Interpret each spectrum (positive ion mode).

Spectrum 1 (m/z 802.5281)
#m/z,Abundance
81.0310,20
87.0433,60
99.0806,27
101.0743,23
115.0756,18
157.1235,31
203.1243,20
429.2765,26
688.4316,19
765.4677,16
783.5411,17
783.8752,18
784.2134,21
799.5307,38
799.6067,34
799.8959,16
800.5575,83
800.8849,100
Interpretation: Fragments with one fitting formula: 115.0756 C6H11O2+, 99.0806 C6H11O+, 87.0433 C4H7O2+. RT = 609 s

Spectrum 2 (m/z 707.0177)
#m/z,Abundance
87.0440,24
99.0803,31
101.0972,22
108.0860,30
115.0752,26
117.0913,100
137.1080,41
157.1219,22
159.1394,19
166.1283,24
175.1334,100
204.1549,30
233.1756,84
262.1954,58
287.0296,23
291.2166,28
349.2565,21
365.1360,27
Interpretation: Fragments with one fitting formula: 117.0913 C6H13O2+, 115.0752 C6H11O2+, 87.0440 C4H7O2+. RT = 496 s

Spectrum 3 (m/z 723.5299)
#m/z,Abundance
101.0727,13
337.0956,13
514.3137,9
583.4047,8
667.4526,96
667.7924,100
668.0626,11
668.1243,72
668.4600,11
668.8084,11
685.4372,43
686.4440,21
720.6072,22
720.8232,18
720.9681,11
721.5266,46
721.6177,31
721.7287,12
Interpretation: No annotation. RT = 606 s

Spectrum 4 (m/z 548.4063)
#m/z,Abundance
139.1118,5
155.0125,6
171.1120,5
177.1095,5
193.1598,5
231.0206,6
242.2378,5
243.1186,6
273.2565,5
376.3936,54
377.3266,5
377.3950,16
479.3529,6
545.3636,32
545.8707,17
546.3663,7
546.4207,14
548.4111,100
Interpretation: Fragments with one fitting formula: 139.1118 C9H15O+. RT = 470 s

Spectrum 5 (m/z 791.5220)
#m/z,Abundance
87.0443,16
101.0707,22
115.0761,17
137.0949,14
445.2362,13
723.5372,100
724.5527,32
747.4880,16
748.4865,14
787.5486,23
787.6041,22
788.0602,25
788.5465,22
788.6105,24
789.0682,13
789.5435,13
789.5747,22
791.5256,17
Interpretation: Fragments with one fitting formula: 101.0707 C4H9N2O+, 87.0443 C4H7O2+. RT = 606 s

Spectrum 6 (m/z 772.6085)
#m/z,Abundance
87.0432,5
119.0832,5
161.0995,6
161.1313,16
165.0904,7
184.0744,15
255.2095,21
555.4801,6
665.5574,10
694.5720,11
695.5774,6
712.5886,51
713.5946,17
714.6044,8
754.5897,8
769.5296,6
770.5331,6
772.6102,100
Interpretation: Neutral losses: C2H4O2 to 712.5886. Fragments with one fitting formula: 161.1313 C12H17+, 87.0432 C4H7O2+. RT = 510 s

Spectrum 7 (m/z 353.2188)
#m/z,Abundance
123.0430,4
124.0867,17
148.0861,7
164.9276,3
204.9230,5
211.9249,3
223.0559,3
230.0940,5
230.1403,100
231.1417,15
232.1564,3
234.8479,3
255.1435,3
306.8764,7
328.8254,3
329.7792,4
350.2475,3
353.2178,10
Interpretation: Fragments with one fitting formula: 148.0861 C8H10N3+. Ranked ion formulas (unconfirmed): C17H29N4O4+ 0.09. RT = 664 s

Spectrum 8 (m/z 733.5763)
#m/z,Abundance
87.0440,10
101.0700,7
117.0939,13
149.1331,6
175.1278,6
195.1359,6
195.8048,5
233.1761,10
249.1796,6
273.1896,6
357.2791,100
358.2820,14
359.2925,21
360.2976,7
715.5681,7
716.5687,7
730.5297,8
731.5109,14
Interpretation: [M+H]+ of C48H76O5; probably CCC=CCC=CCC=CCC=CCC=CCCCCCCCC(=O)OC1CCC2(C)C(CCC3C2CC(O)C2(C)C(C(C)CCC(=O)O)CCC32)C1 or a near isomer. Likely class: Steroids and steroid derivatives. RT = 536 s.
Structure candidates for C48H76O5 [M+H]+, most likely first: CCC=CCC=CCC=CCC=CCC=CCCCCCCCC(=O)OC1CCC2(C)C(CCC3C2CC(O)C2(C)C(C(C)CCC(=O)O)CCC32)C1, p=0.72; not listed, p=0.28
Fragment ions: 87.0440 C4H7O2+; 357.2791 C24H37O2+; 359.2925 C24H39O2+; 715.5681 C48H75O4+ (H2O lost)

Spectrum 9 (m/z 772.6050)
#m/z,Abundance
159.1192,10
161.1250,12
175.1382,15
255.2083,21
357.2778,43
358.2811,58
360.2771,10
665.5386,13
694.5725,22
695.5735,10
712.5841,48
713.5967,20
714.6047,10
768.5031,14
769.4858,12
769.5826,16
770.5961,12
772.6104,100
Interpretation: Neutral losses: C2H4O2 to 712.5841. RT = 485 s

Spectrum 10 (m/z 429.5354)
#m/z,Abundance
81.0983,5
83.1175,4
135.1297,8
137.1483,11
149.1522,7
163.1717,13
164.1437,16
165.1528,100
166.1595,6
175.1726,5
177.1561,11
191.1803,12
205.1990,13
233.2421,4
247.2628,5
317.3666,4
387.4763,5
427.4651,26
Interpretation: Fragments with one fitting formula: 166.1595 C11H20N+, 164.1437 C11H18N+. RT = 579 s

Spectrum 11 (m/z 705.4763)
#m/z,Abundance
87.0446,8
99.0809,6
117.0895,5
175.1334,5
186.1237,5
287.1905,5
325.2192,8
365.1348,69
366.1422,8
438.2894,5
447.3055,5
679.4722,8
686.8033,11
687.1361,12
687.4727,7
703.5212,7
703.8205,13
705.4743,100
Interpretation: Fragments with one fitting formula: 99.0809 C6H11O+, 87.0446 C4H7O2+. RT = 626 s

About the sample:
Source: Homo sapiens
MS platform: maXis
Sample metadata: material: feces
Dataset: Danone fermentation study
Tags: fecal, fermentation, fermented foods
